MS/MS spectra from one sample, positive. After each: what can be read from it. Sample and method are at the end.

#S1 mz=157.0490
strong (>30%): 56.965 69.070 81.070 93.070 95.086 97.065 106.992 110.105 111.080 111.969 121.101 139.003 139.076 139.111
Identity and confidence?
The ion is C7H9O4+. This scan alone may not settle the call. Some main peaks are unassigned, so the spectrum may be mixed. RT = 7.5 min

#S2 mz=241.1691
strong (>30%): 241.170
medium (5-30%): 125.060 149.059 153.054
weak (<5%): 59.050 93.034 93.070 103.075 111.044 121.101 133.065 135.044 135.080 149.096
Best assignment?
The ion is C16H21N2+. This scan alone may not settle the call. RT = 7.5 min

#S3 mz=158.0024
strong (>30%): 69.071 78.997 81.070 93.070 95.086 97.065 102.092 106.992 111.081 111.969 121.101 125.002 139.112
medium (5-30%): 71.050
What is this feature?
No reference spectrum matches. No formula scored well. RT = 7.5 min

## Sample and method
Listed for the study as a whole: Bacteria, Fungi
Acquired on: Q Exactive Plus
Material: building material coupon swab
Setting: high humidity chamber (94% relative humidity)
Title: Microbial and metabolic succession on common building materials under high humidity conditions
Keywords: metabolomics, built environment
